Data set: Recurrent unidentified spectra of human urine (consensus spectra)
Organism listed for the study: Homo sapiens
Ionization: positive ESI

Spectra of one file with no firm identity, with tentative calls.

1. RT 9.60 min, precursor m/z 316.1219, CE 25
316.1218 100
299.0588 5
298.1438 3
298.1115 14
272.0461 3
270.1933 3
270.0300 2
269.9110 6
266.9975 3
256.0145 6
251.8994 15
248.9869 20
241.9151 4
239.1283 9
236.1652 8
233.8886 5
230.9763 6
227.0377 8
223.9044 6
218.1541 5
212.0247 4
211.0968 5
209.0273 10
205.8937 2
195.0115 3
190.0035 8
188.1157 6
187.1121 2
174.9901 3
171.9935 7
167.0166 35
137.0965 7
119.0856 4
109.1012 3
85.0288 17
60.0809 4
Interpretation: Ion formula probably C14H22NO5S+. This scan alone may not settle the call. Confidence 0.89.
Fragment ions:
60.0809: C3H10N+
85.0288: C4H5O2+
109.1012: C8H13+
119.0856: C9H11+ loss of C5H11NO5S
137.0965: C9H13O+ loss of C5H9NO4S
167.0166: C8H7O2S+ loss of C6H15NO3
187.1121: C13H15O+ loss of CH7NO4S
211.0968: C11H15O4+ loss of C3H7NOS
218.1541: C14H20NO+ loss of H2O4S
227.0377: C10H11O4S+ loss of C4H11NO
236.1652: C14H22NO2+ loss of SO3
239.1283: C13H19O4+ loss of CH3NOS
298.1115: C14H20NO4S+ loss of H2O
316.1218: precursor

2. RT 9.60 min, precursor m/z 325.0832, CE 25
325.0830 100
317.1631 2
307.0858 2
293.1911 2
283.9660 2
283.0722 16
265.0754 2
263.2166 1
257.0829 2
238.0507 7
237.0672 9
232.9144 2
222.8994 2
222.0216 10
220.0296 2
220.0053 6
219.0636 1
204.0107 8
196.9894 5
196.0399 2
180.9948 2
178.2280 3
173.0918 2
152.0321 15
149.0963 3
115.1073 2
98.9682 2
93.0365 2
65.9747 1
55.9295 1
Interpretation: Likely formula C12H18N2O5S ([M+Na]+, ion C12H18N2NaO5S+). Confidence 0.84.
Fragment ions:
93.0365: C3H9OS+
98.9682: CNaO4+
149.0963: C10H13O+ loss of C2H5N2NaO4S
152.0321: C5H7NNaO3+ loss of C7H11NO2S
173.0918: C7H13N2O3+ loss of C5H5NaO2S
180.9948: C8H5O3S+ loss of C4H13N2NaO2
196.0399: C7H11NNaO2S+ loss of C5H7NO3
219.0636: C10H12NaO4+ loss of C2H6N2OS
222.0216: C10H8NO3S+ loss of C2H10NNaO2
237.0672: C9H14N2NaO2S+ loss of C3H4O3
238.0507: C9H13NNaO3S+ loss of C3H5NO2
257.0829: C10H18NaO4S+ loss of C2N2O
265.0754: C11H16NNaO3S+•
283.0722: C10H16N2NaO4S+ loss of C2H2O
325.0830: precursor

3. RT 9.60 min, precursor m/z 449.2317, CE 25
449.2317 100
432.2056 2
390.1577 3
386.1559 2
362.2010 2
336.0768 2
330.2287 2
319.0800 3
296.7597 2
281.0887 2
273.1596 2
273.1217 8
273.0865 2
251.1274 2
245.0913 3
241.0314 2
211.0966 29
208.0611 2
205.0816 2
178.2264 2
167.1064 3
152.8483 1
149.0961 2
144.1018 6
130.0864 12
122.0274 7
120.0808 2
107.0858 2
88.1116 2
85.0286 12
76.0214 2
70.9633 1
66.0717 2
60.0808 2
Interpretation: Neutral losses: C3H9N to 390.1577. Formula candidates: C20H37N2O7S+ 0.57. Under C20H37N2O7S+: assigned ions: 432.2056 C20H34NO7S+, 390.1577 C17H28NO7S+, 362.2010 C17H32NO5S+, 330.2287 C17H32NO5+, 251.1274 C14H19O4+, 241.0314 C14H9O2S+, 211.0966 C11H15O4+, 208.0611 C10H10NO4+, 205.0816 C7H13N2O5+, 167.1064 C10H15O2+, 149.0961 C10H13O+, 144.1018 C7H14NO2+, 130.0864 C6H12NO2+, 122.0274 C3H8NO2S+, 120.0808 C8H10N+, 107.0858 C8H11+, 88.1116 C5H14N+, 85.0286 C4H5O2+, 76.0214 C2H6NS+, 60.0808 C3H10N+.

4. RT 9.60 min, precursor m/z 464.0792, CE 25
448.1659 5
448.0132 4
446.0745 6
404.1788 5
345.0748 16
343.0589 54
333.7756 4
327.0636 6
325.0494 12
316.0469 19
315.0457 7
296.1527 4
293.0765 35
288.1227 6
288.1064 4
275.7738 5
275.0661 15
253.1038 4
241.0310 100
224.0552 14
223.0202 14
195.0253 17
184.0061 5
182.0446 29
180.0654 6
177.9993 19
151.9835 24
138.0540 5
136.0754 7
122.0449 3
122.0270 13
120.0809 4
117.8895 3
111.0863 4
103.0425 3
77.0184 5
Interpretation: Likely formula C16H21N3O9S2 ([M+H]+, ion C16H22N3O9S2+). Confidence 0.74.
Fragment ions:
120.0809: C8H10N+
122.0270: C3H8NO2S+
136.0754: C8H10NO+
180.0654: C9H10NO3+
182.0446: C8H8NO4+
184.0061: C7H6NO3S+
224.0552: C10H10NO5+
275.0661: C13H11N2O5+ loss of C3H11NO4S2
293.0765: C13H13N2O6+ loss of C3H9NO3S2
315.0457: C11H11N2O9+ loss of C5H11NS2
325.0494: C13H13N2O6S+ loss of C3H9NO3S
345.0748: C13H17N2O7S+ loss of C3H5NO2S

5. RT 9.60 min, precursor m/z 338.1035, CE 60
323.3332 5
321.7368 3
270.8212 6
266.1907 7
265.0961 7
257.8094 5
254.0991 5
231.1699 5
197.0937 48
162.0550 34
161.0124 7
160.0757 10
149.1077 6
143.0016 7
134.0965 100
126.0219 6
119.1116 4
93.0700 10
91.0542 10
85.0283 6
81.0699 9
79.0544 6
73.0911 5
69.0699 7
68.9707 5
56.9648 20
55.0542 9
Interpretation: Ion formula probably C14H21NNaO5S+. This ion alone may not settle the call. Confidence 0.89.
Fragment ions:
55.0542: C4H7+
69.0699: C5H9+
79.0544: C6H7+
81.0699: C6H9+
85.0283: C4H5O2+
91.0542: C7H7+
93.0700: C7H9+
126.0219: C2H8NO3S+
134.0965: C9H12N+
143.0016: C2H7O5S+ loss of C12H14NNa
160.0757: C10H10NO+ loss of C4H11NaO4S
162.0550: C9H8NO2+ loss of C5H13NaO3S
197.0937: C12H14NaO+ loss of C2H7NO4S

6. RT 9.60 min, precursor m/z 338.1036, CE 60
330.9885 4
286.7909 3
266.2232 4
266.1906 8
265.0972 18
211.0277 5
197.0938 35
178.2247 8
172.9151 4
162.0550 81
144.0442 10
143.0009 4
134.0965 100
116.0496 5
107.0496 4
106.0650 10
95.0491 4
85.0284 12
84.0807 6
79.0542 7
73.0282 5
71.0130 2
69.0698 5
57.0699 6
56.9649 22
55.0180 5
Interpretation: Ion formula probably C14H21NNaO5S+. This ion alone may not settle the call. Confidence 0.89.
Fragment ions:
55.0180: C3H3O+
57.0699: C4H9+
69.0698: C5H9+
73.0282: C3H5O2+
79.0542: C6H7+
84.0807: C5H10N+
85.0284: C4H5O2+
95.0491: C6H7O+
106.0650: C7H8N+
116.0496: C8H6N+
134.0965: C9H12N+
143.0009: C2H7O5S+ loss of C12H14NNa
144.0442: C9H6NO+ loss of C5H15NaO4S
162.0550: C9H8NO2+ loss of C5H13NaO3S
197.0938: C12H14NaO+ loss of C2H7NO4S

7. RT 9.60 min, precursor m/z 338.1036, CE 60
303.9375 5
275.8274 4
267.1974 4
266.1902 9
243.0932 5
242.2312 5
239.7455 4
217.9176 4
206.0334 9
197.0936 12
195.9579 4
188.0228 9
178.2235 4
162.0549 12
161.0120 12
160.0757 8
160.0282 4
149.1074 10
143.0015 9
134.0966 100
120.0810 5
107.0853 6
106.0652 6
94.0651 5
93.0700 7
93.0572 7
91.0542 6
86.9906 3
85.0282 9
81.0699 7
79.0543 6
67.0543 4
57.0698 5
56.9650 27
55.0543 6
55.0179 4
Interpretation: Ion formula probably C14H21NNaO5S+. This ion alone may not settle the call. Confidence 0.89.
Fragment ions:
55.0179: C3H3O+
55.0543: C4H7+
57.0698: C4H9+
67.0543: C5H7+
79.0543: C6H7+
81.0699: C6H9+
85.0282: C4H5O2+
91.0542: C7H7+
93.0700: C7H9+
94.0651: C6H8N+
106.0652: C7H8N+
107.0853: C8H11+
120.0810: C8H10N+
134.0966: C9H12N+
143.0015: C2H7O5S+ loss of C12H14NNa
160.0757: C10H10NO+ loss of C4H11NaO4S
162.0549: C9H8NO2+ loss of C5H13NaO3S
197.0936: C12H14NaO+ loss of C2H7NO4S

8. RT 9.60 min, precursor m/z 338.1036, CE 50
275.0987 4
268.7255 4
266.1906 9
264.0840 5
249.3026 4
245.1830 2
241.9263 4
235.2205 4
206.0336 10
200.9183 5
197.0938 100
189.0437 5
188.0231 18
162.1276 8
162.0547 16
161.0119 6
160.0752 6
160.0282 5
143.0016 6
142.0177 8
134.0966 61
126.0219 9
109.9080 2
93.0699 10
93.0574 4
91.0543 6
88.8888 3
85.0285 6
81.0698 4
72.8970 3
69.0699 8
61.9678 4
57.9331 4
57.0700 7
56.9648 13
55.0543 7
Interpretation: Ion formula probably C14H21NNaO5S+. This ion alone may not settle the call. Confidence 0.89.
Fragment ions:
55.0543: C4H7+
57.0700: C4H9+
69.0699: C5H9+
81.0698: C6H9+
85.0285: C4H5O2+
91.0543: C7H7+
93.0699: C7H9+
126.0219: C2H8NO3S+
134.0966: C9H12N+
142.0177: C2H8NO4S+ loss of C12H13NaO
143.0016: C2H7O5S+ loss of C12H14NNa
160.0752: C10H10NO+ loss of C4H11NaO4S
162.0547: C9H8NO2+ loss of C5H13NaO3S
162.1276: C11H16N+ loss of C3H5NaO5S
197.0938: C12H14NaO+ loss of C2H7NO4S
264.0840: C11H15NNaO5+ loss of C3H6S
